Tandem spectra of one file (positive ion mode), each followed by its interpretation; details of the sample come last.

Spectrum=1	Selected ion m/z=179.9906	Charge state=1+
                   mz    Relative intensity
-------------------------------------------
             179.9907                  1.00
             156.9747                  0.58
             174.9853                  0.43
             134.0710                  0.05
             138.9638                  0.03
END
Likely inorganic or metal-containing ion. It comes off at 0.3 min.

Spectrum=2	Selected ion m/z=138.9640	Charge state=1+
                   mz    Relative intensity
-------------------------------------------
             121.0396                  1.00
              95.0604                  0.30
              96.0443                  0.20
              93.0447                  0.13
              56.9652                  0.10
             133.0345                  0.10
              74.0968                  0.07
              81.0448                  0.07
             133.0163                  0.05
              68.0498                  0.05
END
Not annotated. It comes off at 0.3 min.

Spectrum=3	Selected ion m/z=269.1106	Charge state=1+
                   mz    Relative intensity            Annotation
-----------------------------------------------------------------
             269.1108                  1.00 C10H18N2NaO5+ (precursor)
              84.0809                  0.26             C5H10N+
             251.1002                  0.22       C10H16N2NaO4+
             233.0898                  0.14
             168.0635                  0.14         C6H11NNaO3+
             140.0707                  0.09           C7H10NO2+
             258.9382                  0.06
             150.0527                  0.03          C6H9NNaO2+
             130.0860                  0.03           C6H12NO2+
             110.0712                  0.03
END
Ion C10H18N2NaO5+, likely [M+Na]+ of C10H18N2O5; structure open. This ion alone may not settle the call. It comes off at 0.3 min.

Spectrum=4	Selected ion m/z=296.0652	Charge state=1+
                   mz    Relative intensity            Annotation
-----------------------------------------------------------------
             104.1070                  1.00    C5H14NO+ choline
              84.0810                  0.53             C5H10N+
             236.9926                  0.30          C5H11KO6P+
             296.0659                  0.19 C8H20KNO6P+ (precursor)
             152.0565                  0.19
             167.0814                  0.18
              86.0966                  0.17             C5H12N+
             199.9904                  0.17
             130.0862                  0.07           C6H12NO2+
             181.9810                  0.05
END
Likely Glycero-3-phosphocholine, C[N+](C)(C)CCOP(=O)([O-])OCC(O)CO (C8H20NO6P, [M+K]+). Likely class: Glycerophospholipids. It comes off at 0.3 min.
Ranked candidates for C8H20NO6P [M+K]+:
  Glycero-3-phosphocholine, C[N+](C)(C)CCOP(=O)([O-])OCC(O)CO (0.90)
  other (0.10)

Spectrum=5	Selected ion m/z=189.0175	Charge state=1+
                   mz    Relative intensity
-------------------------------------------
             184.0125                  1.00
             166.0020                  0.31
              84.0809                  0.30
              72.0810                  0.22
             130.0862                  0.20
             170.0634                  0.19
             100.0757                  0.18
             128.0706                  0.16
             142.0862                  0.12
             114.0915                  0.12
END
No annotation. It comes off at 0.3 min.

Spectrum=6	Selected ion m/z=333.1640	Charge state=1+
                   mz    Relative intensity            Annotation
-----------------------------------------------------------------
             333.1671                  1.00 C14H25N2O7+ (precursor)
             243.1335                  0.29         C11H19N2O4+
              84.0809                  0.15             C5H10N+
              70.0656                  0.12              C4H8N+
             130.0863                  0.04           C6H12NO2+
             116.0703                  0.04           C5H10NO2+
             129.1031                  0.03           C6H13N2O+
             286.6918                  0.03
             114.0658                  0.03
             156.1012                  0.03           C8H14NO2+
END
Ion C14H25N2O7+, likely [M+H]+ of C14H24N2O7; structure open. This scan alone may not settle the call. It comes off at 0.3 min.

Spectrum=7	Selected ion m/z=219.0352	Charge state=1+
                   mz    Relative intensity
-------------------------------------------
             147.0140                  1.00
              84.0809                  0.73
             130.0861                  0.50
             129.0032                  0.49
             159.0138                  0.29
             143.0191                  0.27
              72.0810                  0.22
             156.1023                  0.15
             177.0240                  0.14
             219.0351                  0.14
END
Neutral losses: C2H2O to 177.0240, C2H4O2 to 159.0138. It comes off at 0.3 min.

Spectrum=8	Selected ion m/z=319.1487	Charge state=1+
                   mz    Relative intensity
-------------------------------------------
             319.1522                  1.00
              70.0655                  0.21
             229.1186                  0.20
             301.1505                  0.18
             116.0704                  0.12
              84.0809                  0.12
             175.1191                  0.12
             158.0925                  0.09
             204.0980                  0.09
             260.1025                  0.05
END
Neutral losses: C8H13NO5 to 116.0704. By mass alone: 158.0925 C6H12N3O2+, 116.0704 C5H10NO2+, 84.0809 C5H10N+, 70.0655 C4H8N+. Commonly read as 84.0809 (lysine or pipecolate immonium), 70.0655 (proline immonium), though other structures fit. It comes off at 0.3 min.

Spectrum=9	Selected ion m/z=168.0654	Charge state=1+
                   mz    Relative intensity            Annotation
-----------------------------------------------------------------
             168.0653                  1.00 C8H10NO3+ (precursor)
              96.0444                  0.19             C5H6NO+
             109.0760                  0.13
              95.0604                  0.11
             150.0554                  0.11            C8H8NO2+
             138.0550                  0.09            C7H8NO2+
             122.0597                  0.08             C7H8NO+
             124.0400                  0.06            C6H6NO2+
             131.0188                  0.06
             141.0403                  0.05
END
Composition C8H10NO3+; not identified further. This scan alone may not settle the call. It comes off at 0.3 min.

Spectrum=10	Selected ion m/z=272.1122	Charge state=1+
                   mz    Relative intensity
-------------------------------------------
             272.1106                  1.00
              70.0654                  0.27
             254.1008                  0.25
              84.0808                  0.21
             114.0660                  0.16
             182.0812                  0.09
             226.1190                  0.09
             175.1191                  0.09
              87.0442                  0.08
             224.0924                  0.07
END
By mass alone: 114.0660 C4H8N3O+, 87.0442 C4H7O2+, 84.0808 C5H10N+, 70.0654 C4H8N+. Commonly read as 84.0808 (lysine or pipecolate immonium), 70.0654 (proline immonium), though other structures fit. It comes off at 0.3 min.

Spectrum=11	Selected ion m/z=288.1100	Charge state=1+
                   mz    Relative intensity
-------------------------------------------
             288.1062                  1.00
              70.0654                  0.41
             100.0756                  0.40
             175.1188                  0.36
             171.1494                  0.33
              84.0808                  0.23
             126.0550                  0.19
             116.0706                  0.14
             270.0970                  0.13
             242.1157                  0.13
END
By mass alone: 171.1494 C9H19N2O+, 126.0550 C6H8NO2+, 116.0706 C5H10NO2+, 100.0756 C5H10NO+, 84.0808 C5H10N+, 70.0654 C4H8N+. Commonly read as 84.0808 (lysine or pipecolate immonium), 70.0654 (proline immonium), though other structures fit. It comes off at 0.3 min.

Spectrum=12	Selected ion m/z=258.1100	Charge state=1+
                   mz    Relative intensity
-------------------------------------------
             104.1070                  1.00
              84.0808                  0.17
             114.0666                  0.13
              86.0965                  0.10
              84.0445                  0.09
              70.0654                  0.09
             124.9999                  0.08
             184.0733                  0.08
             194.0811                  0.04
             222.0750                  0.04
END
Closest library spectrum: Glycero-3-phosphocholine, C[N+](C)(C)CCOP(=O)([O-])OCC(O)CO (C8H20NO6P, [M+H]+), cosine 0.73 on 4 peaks; too weak to name it. Tentative formulas, best first: C8H21NO6P+ (score 0.65, explains 63%); C10H21KNO4+ (score 0.21, explains 63%). Assuming C8H21NO6P+: peaks explained: 184.0733 C5H15NO4P+, 124.9999 C2H6O4P+, 104.1070 C5H14NO+, 86.0965 C5H12N+, 84.0808 C5H10N+, 84.0445 C4H6NO+, 70.0654 C4H8N+. It comes off at 0.3 min.

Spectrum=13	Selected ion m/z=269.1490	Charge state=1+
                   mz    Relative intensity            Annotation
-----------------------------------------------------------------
              84.0809                  1.00             C5H10N+
             140.0705                  0.68           C7H10NO2+
             269.1497                  0.65 C13H21N2O4+ (precursor)
             130.0863                  0.30           C6H12NO2+
             110.0713                  0.20
             136.0619                  0.12
             224.1280                  0.12          C12H18NO3+
             251.1015                  0.10
             137.0663                  0.08
             198.0593                  0.08
END
Best ion formula, uncertain: C13H21N2O4+. This ion alone may not settle the call. It comes off at 0.3 min.

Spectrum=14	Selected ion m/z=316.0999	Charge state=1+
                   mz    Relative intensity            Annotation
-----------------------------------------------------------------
             316.1003                  1.00 C11H19NNaO8+ (precursor)
             226.0690                  0.26         C8H13NNaO5+
             244.0790                  0.17         C8H15NNaO6+
              84.0809                  0.11             C5H10N+
              70.0655                  0.07              C4H8N+
             208.0585                  0.07         C8H11NNaO4+
             298.0894                  0.03        C11H17NNaO7+
             114.0659                  0.02
             130.0861                  0.02           C6H12NO2+
             122.0710                  0.02
END
Likely N-Acetylmuramic Acid, CC(=O)NC1C(O)OC(CO)C(O)C1OC(C)C(=O)O (C11H19NO8, [M+Na]+). Likely class: Organooxygen compounds. It comes off at 0.4 min.
Ranked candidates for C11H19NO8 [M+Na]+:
  N-Acetylmuramic Acid, CC(=O)NC1C(O)OC(CO)C(O)C1OC(C)C(=O)O (0.90)
  other (0.10)

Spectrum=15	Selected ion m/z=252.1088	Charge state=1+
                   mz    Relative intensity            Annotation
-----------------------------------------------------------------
             136.0617                  1.00             C5H6N5+
              84.0810                  0.26             C5H10N+
             117.0546                  0.13             C5H9O3+
             130.0859                  0.11           C6H12NO2+
             210.0762                  0.09
              99.0440                  0.07             C5H7O2+
             252.1053                  0.04
END
Tentatively Deoxyadenosine, Nc1ncnc2c1ncn2C1CC(O)C(CO)O1 (C10H13N5O3, [M+H]+). It comes off at 0.4 min.
Ranked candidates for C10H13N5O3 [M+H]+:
  Deoxyadenosine, Nc1ncnc2c1ncn2C1CC(O)C(CO)O1 (0.52)
  5'-deoxyadenosine, CC1OC(n2cnc3c(N)ncnc32)C(O)C1O (0.05)
  other (0.43)

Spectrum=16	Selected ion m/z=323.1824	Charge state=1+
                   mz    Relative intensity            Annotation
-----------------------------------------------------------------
              60.0561                  1.00
             127.0866                  0.54           C6H11N2O+
             264.1335                  0.27         C13H18N3O3+
             305.1127                  0.23
              84.0808                  0.18             C5H10N+
              58.0656                  0.11              C3H8N+
             130.0862                  0.04           C6H12NO2+
             238.1550                  0.04         C12H20N3O2+
END
Best ion formula, uncertain: C14H23N6O3+. It comes off at 0.4 min.

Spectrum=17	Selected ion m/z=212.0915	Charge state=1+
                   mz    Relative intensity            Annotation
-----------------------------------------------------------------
             166.0976                  1.00
             194.0807                  0.60          C10H12NO3+
             212.0890                  0.52
             126.0550                  0.33            C6H8NO2+
             184.1084                  0.32
              87.0440                  0.32             C4H7O2+
              70.0655                  0.19              C4H8N+
             108.0443                  0.18             C6H6NO+
             110.0599                  0.14             C6H8NO+
             152.0705                  0.14           C8H10NO2+
END
Ion C10H14NO4+, likely [M+H]+ of C10H13NO4; structure open. It comes off at 0.4 min.
Ranked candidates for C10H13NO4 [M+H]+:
  Farinomalein, CC(C)C1=CC(=O)N(CCC(=O)O)C1=O (0.07)
  1-(5-acetyl-5-isocyano-2-methyl-1,3-dioxan-2-yl)ethanone, [C-]#[N+]C1(C(C)=O)COC(C)(C(C)=O)OC1 (0.05)
  other (0.88)

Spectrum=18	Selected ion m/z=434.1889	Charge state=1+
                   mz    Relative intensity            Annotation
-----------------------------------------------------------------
             434.1886                  1.00 C17H32N5O4S2+ (precursor)
             169.0971                  0.43          C8H13N2O2+
             201.0692                  0.25
              72.0810                  0.19             C4H10N+
             127.0865                  0.18           C6H11N2O+
             323.1573                  0.11       C12H27N4O2S2+
             416.1790                  0.07       C17H30N5O3S2+
              70.0654                  0.06              C4H8N+
             257.1962                  0.05         C12H25N4O2+
             112.1120                  0.05             C7H14N+
END
Ion C17H32N5O4S2+, likely [M+H]+ of C17H31N5O4S2; structure open. Likely class: Carboxylic acids and derivatives. It comes off at 0.4 min.

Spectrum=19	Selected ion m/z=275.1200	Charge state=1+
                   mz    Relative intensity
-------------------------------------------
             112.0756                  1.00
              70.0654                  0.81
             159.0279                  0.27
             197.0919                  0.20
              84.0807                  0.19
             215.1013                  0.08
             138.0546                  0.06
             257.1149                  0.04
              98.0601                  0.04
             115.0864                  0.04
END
Tentative formulas, best first: C15H19N2OS+ (score 0.08, explains 56%). By mass alone: 112.0756 C6H10NO+, 84.0807 C5H10N+, 70.0654 C4H8N+. Commonly read as 84.0807 (lysine or pipecolate immonium), 70.0654 (proline immonium), though other structures fit. It comes off at 0.4 min.

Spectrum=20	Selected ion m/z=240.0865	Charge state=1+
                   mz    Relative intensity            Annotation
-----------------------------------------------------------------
             102.0913                  1.00
             140.0342                  0.93            C6H6NO3+
              58.0656                  0.51              C3H8N+
             240.0846                  0.42 C11H14NO5+ (precursor)
             101.0598                  0.17             C5H9O2+
             150.0554                  0.16            C8H8NO2+
             194.0816                  0.13          C10H12NO3+
              84.0809                  0.12             C5H10N+
             103.0947                  0.10
              55.0547                  0.10               C4H7+
END
Ion C11H14NO5+, likely [M+H]+ of C11H13NO5; structure open. It comes off at 0.4 min.

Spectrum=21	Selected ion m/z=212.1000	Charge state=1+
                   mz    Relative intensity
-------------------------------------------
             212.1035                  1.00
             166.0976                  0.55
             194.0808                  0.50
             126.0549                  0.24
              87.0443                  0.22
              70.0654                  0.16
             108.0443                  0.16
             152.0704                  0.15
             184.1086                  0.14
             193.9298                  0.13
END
By mass alone: 87.0443 C4H7O2+, 70.0654 C4H8N+. Commonly read as 70.0654 (proline immonium), though other structures fit. It comes off at 0.4 min.

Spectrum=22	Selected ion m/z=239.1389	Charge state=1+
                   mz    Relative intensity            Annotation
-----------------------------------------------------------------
             102.0913                  1.00            C5H12NO+
              58.0656                  0.56              C3H8N+
             150.0550                  0.14            C8H8NO2+
             239.1393                  0.14 C12H19N2O3+ (precursor)
             140.0342                  0.07            C6H6NO3+
             194.0805                  0.07          C10H12NO3+
             224.0909                  0.05
              84.0809                  0.05             C5H10N+
END
Ion C12H19N2O3+, likely [M+H]+ of C12H18N2O3; structure open. This scan alone may not settle the call. It comes off at 0.4 min.

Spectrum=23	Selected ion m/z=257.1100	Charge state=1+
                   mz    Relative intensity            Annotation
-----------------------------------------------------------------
              70.0654                  1.00              C4H8N+
             112.0757                  0.81            C6H10NO+
             197.0914                  0.34          C9H13N2O3+
             104.1069                  0.17            C5H14NO+
             257.1129                  0.14 C9H18N2NaO5+ (precursor)
              84.0809                  0.12             C5H10N+
             115.0862                  0.11           C5H11N2O+
             240.0852                  0.04         C9H15NNaO5+
END
Best ion formula, uncertain: C9H18N2NaO5+. This ion alone may not settle the call. It comes off at 0.4 min.

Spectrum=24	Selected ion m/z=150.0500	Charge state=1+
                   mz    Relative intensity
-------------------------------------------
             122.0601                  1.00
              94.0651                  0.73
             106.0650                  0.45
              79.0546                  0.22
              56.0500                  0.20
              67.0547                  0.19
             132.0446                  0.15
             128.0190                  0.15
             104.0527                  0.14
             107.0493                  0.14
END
By mass alone: 79.0546 C6H7+. It comes off at 0.5 min.

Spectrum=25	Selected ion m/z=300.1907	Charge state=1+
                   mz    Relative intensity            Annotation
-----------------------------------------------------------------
             300.1910                  1.00 C14H26N3O4+ (precursor)
             255.1694                  0.39         C13H23N2O3+
              84.0809                  0.30             C5H10N+
              70.0654                  0.16              C4H8N+
             237.1599                  0.08         C13H21N2O2+
             201.1223                  0.08
             130.0860                  0.06           C6H12NO2+
             112.1117                  0.05             C7H14N+
             254.1864                  0.05         C13H24N3O2+
             110.0717                  0.05             C5H8N3+
END
Best ion formula, uncertain: C14H26N3O4+. This scan alone may not settle the call. It comes off at 0.5 min.

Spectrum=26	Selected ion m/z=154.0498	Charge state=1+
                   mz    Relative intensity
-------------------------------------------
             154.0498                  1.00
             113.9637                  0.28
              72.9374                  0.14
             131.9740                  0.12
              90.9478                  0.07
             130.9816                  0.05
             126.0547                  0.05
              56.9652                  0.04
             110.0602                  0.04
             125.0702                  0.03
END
Likely inorganic or metal-containing ion. It comes off at 0.5 min.

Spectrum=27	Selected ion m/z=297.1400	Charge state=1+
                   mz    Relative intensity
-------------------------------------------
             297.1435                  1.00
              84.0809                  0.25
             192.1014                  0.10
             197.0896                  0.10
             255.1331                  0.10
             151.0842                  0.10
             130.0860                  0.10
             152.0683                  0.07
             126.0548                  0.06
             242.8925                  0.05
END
By mass alone: 126.0548 C6H8NO2+, 84.0809 C5H10N+. Commonly read as 84.0809 (lysine or pipecolate immonium), though other structures fit. It comes off at 0.5 min.

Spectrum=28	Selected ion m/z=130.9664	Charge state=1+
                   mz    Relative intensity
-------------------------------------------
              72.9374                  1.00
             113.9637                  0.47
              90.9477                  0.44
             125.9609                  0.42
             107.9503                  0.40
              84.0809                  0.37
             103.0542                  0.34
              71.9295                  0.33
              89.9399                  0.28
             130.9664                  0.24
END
Likely inorganic or metal-containing ion. It comes off at 0.6 min.

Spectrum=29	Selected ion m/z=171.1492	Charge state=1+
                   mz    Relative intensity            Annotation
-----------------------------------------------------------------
             171.1489                  1.00 C9H19N2O+ (precursor)
              89.0709                  0.83            C3H9N2O+
              72.0446                  0.66             C3H6NO+
             148.9772                  0.41
              86.0966                  0.25             C5H12N+
             130.9662                  0.12
             125.9609                  0.11
              83.0856                  0.09              C6H11+
             129.1022                  0.08           C6H13N2O+
             114.1234                  0.07
END
Tentatively 3-Cyclohexyl-1,1-dimethylurea, CN(C)C(=O)NC1CCCCC1 or a related isomer (C9H18N2O, [M+H]+). It comes off at 0.6 min.
Ranked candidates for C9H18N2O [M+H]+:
  3-Cyclohexyl-1,1-dimethylurea, CN(C)C(=O)NC1CCCCC1 (0.44)
  other (0.56)

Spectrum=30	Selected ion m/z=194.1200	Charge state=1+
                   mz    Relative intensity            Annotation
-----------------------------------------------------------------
             194.1175                  1.00 C11H16NO2+ (precursor)
             135.0440                  0.56             C8H7O2+
              58.0656                  0.19              C3H8N+
             188.9253                  0.02
END
Ion C11H16NO2+, likely [M+H]+ of C11H15NO2; structure open. It comes off at 0.6 min.
Ranked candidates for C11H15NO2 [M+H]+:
  Butyl 4-aminobenzoate, CCCCOC(=O)c1ccc(N)cc1 (0.30)
  pentyl pyridine-4-carboxylate, CCCCCOC(=O)c1ccncc1 (0.07)
  other (0.63)

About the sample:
Species: Mus musculus
MS platform: Q Exactive
Setting: chronic disruption of rhythms
Strain: C57BL/6N
Material: feces
Treatment: vehicle (borate-buffered saline)
Method: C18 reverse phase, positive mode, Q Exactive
Latitude and longitude as deposited: 40.10 N, 107.25 W
Time: day 62
Social defeat: SD
Study: ONR Primary - Stool
Tags: GNPS, stool, sleep, metabolomics
